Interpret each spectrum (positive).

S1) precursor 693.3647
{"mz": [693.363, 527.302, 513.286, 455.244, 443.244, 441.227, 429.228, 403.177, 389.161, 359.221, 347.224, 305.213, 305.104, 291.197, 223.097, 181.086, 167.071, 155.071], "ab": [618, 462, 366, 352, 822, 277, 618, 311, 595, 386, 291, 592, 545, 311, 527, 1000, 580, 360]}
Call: Ranked ion formulas (unconfirmed): C40H53O10+ (score 0.58, explains 96%). If right, neutral C40H52O10, [M+H]+. Assuming C40H53O10+: peaks explained: 527.302 C31H43O7+, 513.286 C30H41O7+, 455.244 C27H35O6+, 443.244 C26H35O6+, 441.227 C26H33O6+, 429.228 C25H33O6+, 403.177 C22H27O7+, 389.161 C21H25O7+, 359.221 C22H31O4+, 347.224 C21H31O4+, 305.213 C19H29O3+, 305.104 C16H17O6+, 291.197 C18H27O3+, 223.097 C12H15O4+, 181.086 C10H13O3+. Observed at 9.2 min.

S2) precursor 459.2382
{"mz": [305.178, 291.156, 287.166, 249.114, 238.118, 237.113, 235.091, 231.102, 224.102, 223.098, 220.107, 219.102, 206.091, 205.085, 181.085, 177.093, 169.085, 167.070], "ab": [96, 49, 43, 89, 174, 1000, 38, 67, 79, 406, 85, 792, 48, 233, 183, 58, 43, 226], "ann": ["", "", "C18H23O3+", "", "", "C13H17O4+", "", "C14H15O3+", "", "C12H15O4+", "", "C13H15O3+", "", "C12H13O3+", "", "", "", ""]}
Call: Ion C26H35O7+, likely [M+H]+ of C26H34O7; structure open. Observed at 9.3 min.

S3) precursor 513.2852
{"mz": [389.160, 375.147, 359.224, 347.223, 333.209, 305.102, 235.096, 224.101, 223.097, 221.083, 217.087, 209.082, 205.087, 203.071, 191.071, 169.088, 167.072, 155.071], "ab": [373, 141, 131, 182, 99, 216, 264, 117, 893, 123, 324, 527, 467, 149, 174, 123, 402, 1000], "ann": ["C21H25O7+", "", "C22H31O4+", "C21H31O4+", "", "C16H17O6+", "C13H15O4+", "", "C12H15O4+", "", "C13H13O3+", "C11H13O4+", "C12H13O3+", "C12H11O3+", "C11H11O3+", "", "", ""]}
Call: [M+H]+ of C30H40O7; best candidate, uncertain: CCc1oc(=O)c(Cc2c(O)c(CC=C(C)CCC=C(C)C)c(O)c(C(=O)C(C)CC)c2O)c(O)c1C. Observed at 9.3 min.
Structure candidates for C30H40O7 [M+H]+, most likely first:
- CCc1oc(=O)c(Cc2c(O)c(CC=C(C)CCC=C(C)C)c(O)c(C(=O)C(C)CC)c2O)c(O)c1C, p=0.57
- none of these, p=0.43

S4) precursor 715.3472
{"mz": [715.347, 577.519, 575.505, 561.283, 551.291, 550.287, 549.284, 548.269, 547.265, 537.276, 536.270, 535.268, 522.259, 521.255, 370.206, 369.204, 355.192, 347.113], "ab": [858, 62, 130, 124, 50, 281, 768, 39, 79, 79, 359, 1000, 55, 182, 53, 225, 68, 39], "ann": ["C40H52NaO10+ precursor", "", "", "", "", "", "", "", "C31H40NaO7+", "", "", "", "", "", "", "C21H30NaO4+", "C22H27O4+", ""]}
Call: Tentative composition C40H52NaO10+. Observed at 9.4 min.

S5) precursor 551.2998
{"mz": [549.280, 415.211, 397.232, 385.240, 385.130, 370.208, 369.204, 355.191, 347.115, 245.078, 205.191, 195.066, 194.055, 193.051, 181.051, 167.072, 155.071, 123.117], "ab": [272, 63, 88, 114, 48, 86, 378, 93, 125, 60, 55, 135, 60, 110, 1000, 242, 170, 61], "ann": ["", "C24H31O6+", "", "C24H33O4+", "C21H21O7+", "", "", "C22H27O4+", "C18H19O7+", "", "", "C10H11O4+", "", "C10H9O4+", "C9H9O4+", "", "", "C9H15+"]}
Call: Tentative composition C33H43O7+. Observed at 9.4 min.

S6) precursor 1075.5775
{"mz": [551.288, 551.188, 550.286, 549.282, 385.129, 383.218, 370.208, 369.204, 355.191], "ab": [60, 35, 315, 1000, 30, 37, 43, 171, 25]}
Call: Composition C62H84NaO14+; not identified further. Another ion of the same compound would help confirm this. Some main peaks are unassigned, so the spectrum may be mixed. Observed at 9.4 min.

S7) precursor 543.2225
{"mz": [376.150, 375.144, 364.147, 363.146, 362.130, 361.130, 349.129, 195.102, 184.104, 183.103, 182.091, 182.053, 181.086, 181.051, 170.090, 170.053, 169.086, 169.051], "ab": [66, 310, 56, 214, 87, 321, 219, 386, 72, 669, 64, 70, 431, 554, 67, 77, 682, 1000], "ann": ["", "C20H23O7+", "", "C19H23O7+", "", "C19H21O7+", "C18H21O7+", "C11H15O3+", "", "C10H15O3+", "", "", "C10H13O3+", "C9H9O4+", "", "", "C9H13O3+", "C8H9O4+"]}
Call: Ion C29H35O10+, likely [M+H]+ of C29H34O10; structure open. This scan alone may not settle the call. Observed at 9.4 min.
Structure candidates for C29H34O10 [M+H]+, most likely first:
- Italidipyrone, CCc1oc(=O)c(Cc2c(O)c(Cc3c(O)c(C)c(CC)oc3=O)c(O)c(C(=O)C(C)CC)c2O)c(O)c1C, p=0.39
- none of these, p=0.61

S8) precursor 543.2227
{"mz": [543.222, 376.148, 375.145, 363.146, 362.132, 361.127, 349.126, 195.102, 184.104, 183.102, 182.088, 181.086, 181.050, 170.090, 170.053, 169.086, 169.051, 139.040], "ab": [57, 87, 233, 172, 81, 297, 238, 426, 60, 672, 56, 370, 444, 152, 79, 815, 1000, 79], "ann": ["C29H35O10+ precursor", "", "C20H23O7+", "C19H23O7+", "", "C19H21O7+", "", "C11H15O3+", "", "C10H15O3+", "", "C10H13O3+", "C9H9O4+", "", "", "C9H13O3+", "C8H9O4+", "C7H7O3+"]}
Call: Ion C29H35O10+, likely [M+H]+ of C29H34O10; structure open. This scan alone may not settle the call. Observed at 9.4 min.
Structure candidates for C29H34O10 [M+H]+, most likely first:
- Italidipyrone, CCc1oc(=O)c(Cc2c(O)c(Cc3c(O)c(C)c(CC)oc3=O)c(O)c(C(=O)C(C)CC)c2O)c(O)c1C, p=0.39
- none of these, p=0.61

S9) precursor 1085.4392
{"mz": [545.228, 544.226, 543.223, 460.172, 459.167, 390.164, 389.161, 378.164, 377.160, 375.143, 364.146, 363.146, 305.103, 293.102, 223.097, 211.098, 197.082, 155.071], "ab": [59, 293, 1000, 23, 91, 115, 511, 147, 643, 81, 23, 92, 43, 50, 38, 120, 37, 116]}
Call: Composition C58H69O20+; not identified further. Another ion of the same compound would help confirm this. Observed at 9.6 min.

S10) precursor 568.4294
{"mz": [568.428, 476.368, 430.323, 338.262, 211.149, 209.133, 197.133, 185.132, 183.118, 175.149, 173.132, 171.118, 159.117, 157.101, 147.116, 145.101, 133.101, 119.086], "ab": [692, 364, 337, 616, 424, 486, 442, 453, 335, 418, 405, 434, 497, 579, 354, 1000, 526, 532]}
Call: Small ions: 173.132 C13H17+, 171.118 C13H15+, 159.117 C12H15+, 157.101 C12H13+, 147.116 C11H15+, 145.101 C11H13+, 133.101 C10H13+, 119.086 C9H11+. Ranked ion formulas (unconfirmed): C36H59NO2P+ (score 0.10, explains 100%). Observed at 9.7 min.

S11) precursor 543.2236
{"mz": [417.192, 389.162, 377.160, 305.102, 237.112, 235.096, 223.097, 219.103, 211.097, 205.088, 197.082, 195.101, 193.088, 183.102, 181.083, 169.086, 167.072, 155.072], "ab": [409, 460, 297, 233, 353, 178, 801, 282, 628, 338, 308, 168, 211, 271, 190, 541, 535, 1000], "ann": ["C23H29O7+", "C21H25O7+", "C20H25O7+", "C16H17O6+", "C13H17O4+", "C13H15O4+", "C12H15O4+", "C13H15O3+", "C11H15O4+", "", "C10H13O4+", "C11H15O3+", "", "C10H15O3+", "", "C9H13O3+", "", ""]}
Call: Ion C29H35O10+, likely [M+H]+ of C29H34O10; structure open. Observed at 9.7 min.
Structure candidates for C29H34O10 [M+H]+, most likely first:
- Italidipyrone, CCc1oc(=O)c(Cc2c(O)c(Cc3c(O)c(C)c(CC)oc3=O)c(O)c(C(=O)C(C)CC)c2O)c(O)c1C, p=0.49
- none of these, p=0.51

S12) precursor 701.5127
{"mz": [577.514, 576.507, 575.504, 573.482, 421.279, 384.326, 337.274, 313.272, 263.240, 239.234, 221.223, 183.044, 165.167, 133.103, 123.117, 109.102, 107.084, 95.086], "ab": [100, 436, 1000, 32, 30, 33, 81, 72, 105, 72, 29, 64, 34, 33, 48, 32, 35, 47], "ann": ["", "", "C37H67O4+", "", "", "", "C21H37O3+", "", "", "", "", "C12H7O2+", "", "", "C9H15+", "", "", "C7H11+"]}
Call: Tentatively 1-palmitoyl-2-linoleoyl-glycero-3-phosphoethanol, CCCCCC=CCC=CCCCCCCCC(=O)OC(COC(=O)CCCCCCCCCCCCCCC)COP(=O)(O)OCC or a related isomer (C39H73O8P, [M+H]+). Observed at 9.8 min.
Structure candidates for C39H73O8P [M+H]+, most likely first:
- 1-palmitoyl-2-linoleoyl-glycero-3-phosphoethanol, CCCCCC=CCC=CCCCCCCCC(=O)OC(COC(=O)CCCCCCCCCCCCCCC)COP(=O)(O)OCC, p=0.55
- CCCCCC=CCC=CCCCCCCCC(=O)OCC(COP(=O)(O)OCC)OC(=O)CCCCCCCCCCCCCCC, p=0.13
- CCCCCC=CCC=CCCCCCCCC(=O)OC(COC(=O)C(C)CCCCCCCCCCCCC)COP(=O)(O)OCC, p=0.03
- none of these, p=0.29

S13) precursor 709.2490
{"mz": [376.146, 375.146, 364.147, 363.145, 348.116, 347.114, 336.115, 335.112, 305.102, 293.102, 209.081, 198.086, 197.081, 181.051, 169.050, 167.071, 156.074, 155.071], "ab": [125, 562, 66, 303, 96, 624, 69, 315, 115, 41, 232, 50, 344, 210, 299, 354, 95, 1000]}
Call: Ranked ion formulas (unconfirmed): C35H42NaO14+ (score 0.19, explains 94%). Observed at 9.9 min.

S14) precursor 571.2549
{"mz": [417.192, 405.193, 390.162, 389.161, 377.160, 333.136, 305.102, 293.102, 223.096, 212.101, 211.098, 205.088, 195.103, 193.087, 184.106, 183.102, 167.070, 155.070], "ab": [274, 139, 77, 327, 195, 100, 182, 96, 483, 135, 1000, 156, 308, 125, 86, 603, 287, 667], "ann": ["C23H29O7+", "C22H29O7+", "", "C21H25O7+", "C20H25O7+", "C18H21O6+", "C16H17O6+", "C15H17O6+", "C12H15O4+", "", "C11H15O4+", "C12H13O3+", "C11H15O3+", "C11H13O3+", "", "C10H15O3+", "", ""]}
Call: Ion C31H39O10+, likely [M+H]+ of C31H38O10; structure open. Observed at 10.0 min.

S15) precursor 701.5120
{"mz": [698.955, 577.514, 576.507, 576.434, 575.503, 574.488, 573.488, 384.322, 337.276, 313.274, 263.239, 239.236, 183.045, 135.115, 123.118, 109.100, 95.086, 81.070], "ab": [45, 107, 461, 38, 1000, 56, 201, 27, 47, 119, 52, 73, 92, 27, 29, 45, 40, 28], "ann": ["", "", "", "", "C37H67O4+", "", "C37H65O4+", "", "C21H37O3+", "C19H37O3+", "C18H31O+", "C16H31O+", "C12H7O2+", "", "", "", "C7H11+", ""]}
Call: Tentatively 1-palmitoyl-2-linoleoyl-glycero-3-phosphoethanol, CCCCCC=CCC=CCCCCCCCC(=O)OC(COC(=O)CCCCCCCCCCCCCCC)COP(=O)(O)OCC or a related isomer (C39H73O8P, [M+H]+). Likely class: Glycerophospholipids. Observed at 10.2 min.
Structure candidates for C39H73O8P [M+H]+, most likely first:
- 1-palmitoyl-2-linoleoyl-glycero-3-phosphoethanol, CCCCCC=CCC=CCCCCCCCC(=O)OC(COC(=O)CCCCCCCCCCCCCCC)COP(=O)(O)OCC, p=0.55
- CCCCCC=CCC=CCCCCCCCC(=O)OCC(COP(=O)(O)OCC)OC(=O)CCCCCCCCCCCCCCC, p=0.13
- CCCCCC=CCC=CCCCCCCCC(=O)OC(COC(=O)C(C)CCCCCCCCCCCCC)COP(=O)(O)OCC, p=0.03
- none of these, p=0.29

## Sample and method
Source given for the study: food metagenome
Acquired on: maXis
Study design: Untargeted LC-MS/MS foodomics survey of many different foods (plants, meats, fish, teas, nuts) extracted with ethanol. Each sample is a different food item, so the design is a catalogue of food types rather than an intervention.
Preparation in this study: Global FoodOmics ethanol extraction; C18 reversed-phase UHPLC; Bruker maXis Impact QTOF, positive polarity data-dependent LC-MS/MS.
Extract: ethanol
Material: curry plant
Method: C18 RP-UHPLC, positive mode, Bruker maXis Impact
Food type: Curry_plant
Setting: food
Dataset: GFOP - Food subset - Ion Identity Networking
